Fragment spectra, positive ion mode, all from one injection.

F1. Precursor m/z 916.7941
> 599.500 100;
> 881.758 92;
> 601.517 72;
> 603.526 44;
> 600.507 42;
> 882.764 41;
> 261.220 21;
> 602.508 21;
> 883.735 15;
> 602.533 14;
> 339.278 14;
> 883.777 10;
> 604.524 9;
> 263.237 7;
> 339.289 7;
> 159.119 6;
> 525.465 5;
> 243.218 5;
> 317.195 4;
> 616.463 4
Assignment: Likely formula C57H102O7 ([M+NH4]+, ion C57H106NO7+). Confidence 0.95. Retention time: 7.1 min. Collision energy 20.
Fragment ions: 882.764 C57H102O6+• | 881.758 C57H101O6+ (loss of H2O + NH3) | 602.533 C35H72NO6+ | 601.517 C39H69O4+ | 599.500 C39H67O4+ | 525.465 C36H61O2+ | 339.289 C21H39O3+ | 317.195 C16H29O6+ | 263.237 C18H31O+ | 261.220 C18H29O+

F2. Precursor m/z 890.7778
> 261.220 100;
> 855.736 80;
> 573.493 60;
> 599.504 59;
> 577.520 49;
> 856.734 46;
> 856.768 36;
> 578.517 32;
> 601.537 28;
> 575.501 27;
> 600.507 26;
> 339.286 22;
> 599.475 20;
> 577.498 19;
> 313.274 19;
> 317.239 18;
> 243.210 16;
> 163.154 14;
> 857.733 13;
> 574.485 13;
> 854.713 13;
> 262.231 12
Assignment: The ion is C55H104NO7+. This scan alone may not settle the call. Retention time: 7.2 min. Collision energy 20.

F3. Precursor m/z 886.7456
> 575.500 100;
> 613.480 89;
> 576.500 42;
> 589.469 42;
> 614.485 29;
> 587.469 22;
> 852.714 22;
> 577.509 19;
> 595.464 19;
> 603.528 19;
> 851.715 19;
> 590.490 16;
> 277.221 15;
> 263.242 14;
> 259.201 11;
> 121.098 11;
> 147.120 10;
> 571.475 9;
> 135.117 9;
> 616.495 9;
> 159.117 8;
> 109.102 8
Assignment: Tentative composition C55H100NO7+. This scan alone may not settle the call. Confidence 0.87. Retention time: 7.2 min. Collision energy 20.
Fragment ions: 851.715 C55H95O6+ (loss of H2O + NH3) | 616.495 C38H66NO5+ | 613.480 C39H65O5+ | 590.490 C37H66O5+• | 589.469 C36H63NO5+• | 587.469 C37H63O5+ | 577.509 C36H67NO4+• | 571.475 C37H63O4+ | 159.117 C12H15+ | 135.117 C10H15+ | 109.102 C8H13+

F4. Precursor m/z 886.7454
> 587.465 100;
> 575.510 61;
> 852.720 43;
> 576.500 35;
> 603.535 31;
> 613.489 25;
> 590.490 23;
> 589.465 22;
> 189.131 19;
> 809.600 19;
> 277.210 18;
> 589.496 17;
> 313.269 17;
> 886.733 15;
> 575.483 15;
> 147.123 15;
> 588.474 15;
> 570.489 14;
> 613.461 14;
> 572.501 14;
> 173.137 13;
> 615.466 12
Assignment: Tentative composition C55H100NO7+. This scan alone may not settle the call. Confidence 0.81. Retention time: 7.2 min. Collision energy 20.
Fragment ions: 852.720 C55H96O6+• | 603.535 C39H71O4+ | 590.490 C37H66O5+• | 588.474 C37H64O5+• | 587.465 C37H63O5+ | 576.500 C36H66NO4+ | 570.489 C37H64NO3+

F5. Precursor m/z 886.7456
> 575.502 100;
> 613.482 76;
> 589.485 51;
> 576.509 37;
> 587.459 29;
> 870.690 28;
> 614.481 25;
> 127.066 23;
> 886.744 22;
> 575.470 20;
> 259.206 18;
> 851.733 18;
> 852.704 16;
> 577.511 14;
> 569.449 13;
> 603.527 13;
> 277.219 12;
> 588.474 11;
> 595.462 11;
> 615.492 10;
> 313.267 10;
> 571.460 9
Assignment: Tentative composition C55H100NO7+. Class: Glycerolipids. Confidence 0.89. Retention time: 7.2 min. Collision energy 20.
Fragment ions: 886.744 C55H100NO7+ (precursor) | 852.704 C54H94NO6+ (loss of CH6O) | 851.733 C55H97NO5+• | 614.481 C38H64NO5+ | 613.482 C39H65O5+ | 589.485 C37H65O5+ | 588.474 C37H64O5+• | 576.509 C37H68O4+• | 575.502 C37H67O4+ | 575.470 C36H63O5+ | 259.206 C18H27O+

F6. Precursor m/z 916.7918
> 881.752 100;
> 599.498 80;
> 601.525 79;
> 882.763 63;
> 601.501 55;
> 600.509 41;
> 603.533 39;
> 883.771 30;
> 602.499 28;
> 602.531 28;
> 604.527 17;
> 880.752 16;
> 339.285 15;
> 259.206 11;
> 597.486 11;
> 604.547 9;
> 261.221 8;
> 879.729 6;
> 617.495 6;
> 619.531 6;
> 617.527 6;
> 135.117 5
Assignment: The ion is C57H106NO7+. Confidence 1.00. Retention time: 7.1 min. Collision energy 20.
Fragment ions: 882.763 C57H102O6+• | 880.752 C57H100O6+• | 619.531 C39H71O5+ | 603.533 C39H71O4+ | 602.499 C34H68NO7+ | 601.501 C35H69O7+ | 600.509 C39H68O4+• | 261.221 C18H29O+ | 259.206 C18H27O+ | 135.117 C10H15+

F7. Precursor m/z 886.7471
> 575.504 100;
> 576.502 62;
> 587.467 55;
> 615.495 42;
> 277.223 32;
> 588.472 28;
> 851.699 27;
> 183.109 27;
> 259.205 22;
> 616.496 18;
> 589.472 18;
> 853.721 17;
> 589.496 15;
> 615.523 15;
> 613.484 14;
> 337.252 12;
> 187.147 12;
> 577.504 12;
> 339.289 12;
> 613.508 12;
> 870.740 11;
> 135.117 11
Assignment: The ion is C55H100NO7+. This scan alone may not settle the call. Confidence 0.97. Retention time: 7.1 min. Collision energy 20.
Fragment ions: 853.721 C54H95NO6+• | 615.495 C39H67O5+ | 613.508 C39H67NO4+• | 613.484 C39H65O5+ | 588.472 C37H64O5+• | 587.467 C37H63O5+ | 576.502 C36H66NO4+ | 575.504 C37H67O4+ | 339.289 C21H39O3+ | 337.252 C24H33O+ | 259.205 C18H27O+ | 187.147 C14H19+ | 135.117 C10H15+

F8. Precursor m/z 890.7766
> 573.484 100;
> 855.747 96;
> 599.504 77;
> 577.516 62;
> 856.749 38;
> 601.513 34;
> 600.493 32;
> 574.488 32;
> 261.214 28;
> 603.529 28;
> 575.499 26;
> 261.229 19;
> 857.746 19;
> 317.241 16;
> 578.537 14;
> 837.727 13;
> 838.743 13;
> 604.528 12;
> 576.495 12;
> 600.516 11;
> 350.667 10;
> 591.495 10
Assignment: The ion is C55H104NO7+. This scan alone may not settle the call. Retention time: 7.1 min. Collision energy 20.

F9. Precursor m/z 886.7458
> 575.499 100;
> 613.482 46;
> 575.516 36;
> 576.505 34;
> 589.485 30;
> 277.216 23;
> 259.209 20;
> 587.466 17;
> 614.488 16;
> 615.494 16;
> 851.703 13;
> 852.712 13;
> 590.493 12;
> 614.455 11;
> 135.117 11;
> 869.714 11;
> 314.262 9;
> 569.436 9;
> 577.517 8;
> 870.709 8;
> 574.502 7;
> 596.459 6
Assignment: The ion is C55H100NO7+. Confidence 0.99. Retention time: 7.1 min. Collision energy 20.
Fragment ions: 852.712 C54H94NO6+ (loss of CH6O) | 614.455 C38H62O6+• | 613.482 C39H65O5+ | 590.493 C37H66O5+• | 589.485 C37H65O5+ | 587.466 C37H63O5+ | 574.502 C33H68NO6+ | 277.216 C18H29O2+ | 135.117 C10H15+

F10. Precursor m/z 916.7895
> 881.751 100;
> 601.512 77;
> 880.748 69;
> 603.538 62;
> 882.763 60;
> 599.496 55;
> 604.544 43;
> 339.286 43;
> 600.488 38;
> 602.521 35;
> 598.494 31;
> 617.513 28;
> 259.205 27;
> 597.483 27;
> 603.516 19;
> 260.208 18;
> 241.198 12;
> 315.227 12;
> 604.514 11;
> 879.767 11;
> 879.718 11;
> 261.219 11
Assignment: Tentative composition C57H106NO7+. Retention time: 7.1 min. Collision energy 20.

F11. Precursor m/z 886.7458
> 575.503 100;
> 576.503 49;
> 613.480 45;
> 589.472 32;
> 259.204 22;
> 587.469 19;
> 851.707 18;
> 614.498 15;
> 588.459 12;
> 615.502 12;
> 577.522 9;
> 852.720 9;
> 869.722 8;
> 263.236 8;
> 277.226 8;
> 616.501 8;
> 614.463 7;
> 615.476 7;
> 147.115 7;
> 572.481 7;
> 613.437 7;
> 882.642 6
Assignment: The ion is C55H100NO7+. Class: Glycerolipids. This scan alone may not settle the call. Confidence 0.97. Retention time: 7.1 min. Collision energy 20.
Fragment ions: 869.722 C55H97O7+ (loss of NH3) | 614.498 C35H68NO7+ | 613.480 C39H65O5+ | 589.472 C36H63NO5+• | 587.469 C37H63O5+ | 575.503 C37H67O4+ | 263.236 C18H31O+ | 259.204 C18H27O+

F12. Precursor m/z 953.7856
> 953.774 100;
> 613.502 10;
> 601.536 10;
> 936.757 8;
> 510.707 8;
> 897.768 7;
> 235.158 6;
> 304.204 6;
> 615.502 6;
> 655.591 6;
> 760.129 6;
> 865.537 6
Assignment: Tentative composition C59H105N2O7+. This ion alone may not settle the call. Confidence 0.78. Retention time: 7.2 min. Collision energy 20.
Fragment ions: 897.768 C56H101N2O6+ (loss of C3H4O) | 615.502 C39H67O5+ | 613.502 C36H69O7+ | 601.536 C43H69O+ | 304.204 C19H28O3+•

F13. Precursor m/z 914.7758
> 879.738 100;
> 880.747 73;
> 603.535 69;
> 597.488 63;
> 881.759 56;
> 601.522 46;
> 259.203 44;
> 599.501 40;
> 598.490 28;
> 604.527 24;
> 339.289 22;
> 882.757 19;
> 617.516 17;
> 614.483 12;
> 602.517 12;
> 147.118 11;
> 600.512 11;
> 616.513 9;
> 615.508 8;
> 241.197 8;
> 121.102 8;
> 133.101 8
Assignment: Tentative composition C57H104NO7+. Retention time: 7.1 min. Collision energy 20.
Fragment ions: 882.757 C56H100NO6+ (loss of CH4O) | 880.747 C57H100O6+• | 879.738 C57H99O6+ (loss of H2O + NH3) | 617.516 C39H69O5+ | 616.513 C35H70NO7+ | 603.535 C39H71O4+ | 602.517 C38H68NO4+ | 601.522 C39H69O4+ | 600.512 C39H68O4+• | 599.501 C39H67O4+ | 597.488 C39H65O4+ | 339.289 C21H39O3+ | 133.101 C10H13+ | 121.102 C9H13+

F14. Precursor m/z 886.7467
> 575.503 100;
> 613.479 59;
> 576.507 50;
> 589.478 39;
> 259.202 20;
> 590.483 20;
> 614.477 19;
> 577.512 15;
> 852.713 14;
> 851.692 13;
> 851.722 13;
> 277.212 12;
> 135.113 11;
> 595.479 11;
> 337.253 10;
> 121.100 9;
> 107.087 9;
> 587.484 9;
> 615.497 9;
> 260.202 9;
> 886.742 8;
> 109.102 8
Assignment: The ion is C55H100NO7+. This scan alone may not settle the call. Retention time: 7.1 min. Collision energy 20.

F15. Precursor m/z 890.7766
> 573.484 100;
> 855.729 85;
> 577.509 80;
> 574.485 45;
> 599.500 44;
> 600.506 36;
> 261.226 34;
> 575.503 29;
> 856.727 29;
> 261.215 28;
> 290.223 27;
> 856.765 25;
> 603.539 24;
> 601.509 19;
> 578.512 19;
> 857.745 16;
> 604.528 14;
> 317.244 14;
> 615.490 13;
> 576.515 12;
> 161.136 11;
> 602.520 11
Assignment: The ion is C55H104NO7+. Retention time: 7.1 min. Collision energy 20.

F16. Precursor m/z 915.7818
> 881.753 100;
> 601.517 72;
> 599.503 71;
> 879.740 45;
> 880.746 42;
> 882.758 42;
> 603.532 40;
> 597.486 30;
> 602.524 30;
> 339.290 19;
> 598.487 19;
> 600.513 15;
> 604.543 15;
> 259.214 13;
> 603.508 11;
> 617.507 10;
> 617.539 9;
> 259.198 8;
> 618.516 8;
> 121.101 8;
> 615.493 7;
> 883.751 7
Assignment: The ion is C57H104NO7+. What was isolated is the M+1 isotope of that ion. Confidence 0.97. Retention time: 7.1 min. Collision energy 20.

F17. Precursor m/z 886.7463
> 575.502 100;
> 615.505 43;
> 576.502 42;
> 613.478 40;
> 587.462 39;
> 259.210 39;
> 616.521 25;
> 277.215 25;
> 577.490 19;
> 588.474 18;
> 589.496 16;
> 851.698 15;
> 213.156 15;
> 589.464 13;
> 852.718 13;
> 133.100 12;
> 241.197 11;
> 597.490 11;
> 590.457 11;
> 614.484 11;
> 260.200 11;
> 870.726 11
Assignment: Tentative composition C55H100NO7+. Confidence 0.83. Retention time: 7.1 min. Collision energy 20.
Fragment ions: 870.726 C55H98O7+• | 852.718 C55H96O6+• | 597.490 C39H65O4+ | 590.457 C36H62O6+• | 588.474 C37H64O5+• | 576.502 C36H66NO4+ | 575.502 C37H67O4+ | 277.215 C18H29O2+ | 260.200 C17H26NO+

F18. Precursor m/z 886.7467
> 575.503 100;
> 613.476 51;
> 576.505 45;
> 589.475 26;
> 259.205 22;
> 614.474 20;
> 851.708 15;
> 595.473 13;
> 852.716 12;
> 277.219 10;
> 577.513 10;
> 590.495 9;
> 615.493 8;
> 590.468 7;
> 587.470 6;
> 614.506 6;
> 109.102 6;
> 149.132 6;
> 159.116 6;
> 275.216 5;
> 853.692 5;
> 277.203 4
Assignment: Tentative composition C55H100NO7+. Retention time: 7.1 min. Collision energy 20.
Fragment ions: 852.716 C55H96O6+• | 851.708 C55H95O6+ (loss of H2O + NH3) | 614.474 C38H64NO5+ | 587.470 C37H63O5+ | 575.503 C37H67O4+ | 259.205 C18H27O+ | 159.116 C12H15+ | 149.132 C11H17+ | 109.102 C8H13+

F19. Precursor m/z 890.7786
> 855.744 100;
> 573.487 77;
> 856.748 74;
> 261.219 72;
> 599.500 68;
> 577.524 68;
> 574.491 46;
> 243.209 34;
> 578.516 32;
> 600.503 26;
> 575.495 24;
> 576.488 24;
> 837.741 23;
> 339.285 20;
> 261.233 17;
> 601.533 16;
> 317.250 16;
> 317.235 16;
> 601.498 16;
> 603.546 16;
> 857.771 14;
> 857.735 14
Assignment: The ion is C55H104NO7+. This scan alone may not settle the call. Retention time: 7.2 min. Collision energy 20.

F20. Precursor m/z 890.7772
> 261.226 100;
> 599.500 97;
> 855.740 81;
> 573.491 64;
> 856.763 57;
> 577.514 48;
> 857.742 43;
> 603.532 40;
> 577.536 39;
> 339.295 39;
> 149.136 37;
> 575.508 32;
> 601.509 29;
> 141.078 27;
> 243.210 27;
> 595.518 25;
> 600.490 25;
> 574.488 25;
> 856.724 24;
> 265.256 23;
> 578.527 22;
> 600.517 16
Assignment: The ion is C55H104NO7+. Retention time: 7.2 min. Collision energy 20.

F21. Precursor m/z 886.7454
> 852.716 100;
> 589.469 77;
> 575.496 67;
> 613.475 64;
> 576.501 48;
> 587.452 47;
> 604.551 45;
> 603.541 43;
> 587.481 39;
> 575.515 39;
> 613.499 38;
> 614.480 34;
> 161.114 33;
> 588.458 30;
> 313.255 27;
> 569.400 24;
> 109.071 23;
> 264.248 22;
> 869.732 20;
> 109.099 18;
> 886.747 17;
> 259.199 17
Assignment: Tentative composition C55H100NO7+. This scan alone may not settle the call. Confidence 0.87. Retention time: 7.2 min. Collision energy 20.
Fragment ions: 886.747 C55H100NO7+ (precursor) | 852.716 C55H96O6+• | 614.480 C38H64NO5+ | 604.551 C35H74NO6+ | 589.469 C36H63NO5+• | 587.452 C36H61NO5+• | 576.501 C36H66NO4+

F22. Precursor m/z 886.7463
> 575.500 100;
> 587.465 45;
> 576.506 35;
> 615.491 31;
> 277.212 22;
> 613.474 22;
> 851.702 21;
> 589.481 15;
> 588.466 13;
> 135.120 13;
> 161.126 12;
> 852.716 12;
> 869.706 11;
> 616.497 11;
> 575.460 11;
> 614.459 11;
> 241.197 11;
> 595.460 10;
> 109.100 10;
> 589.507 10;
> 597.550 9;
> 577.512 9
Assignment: Tentative composition C55H100NO7+. This scan alone may not settle the call. Retention time: 7.1 min. Collision energy 20.

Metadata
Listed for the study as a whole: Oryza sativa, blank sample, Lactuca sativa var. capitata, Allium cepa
MS platform: Waters Xevo G2 Q-Tof
Sample: tissue: seed; cultivar: Kizakino natane; organism: Brassica napus
Dataset: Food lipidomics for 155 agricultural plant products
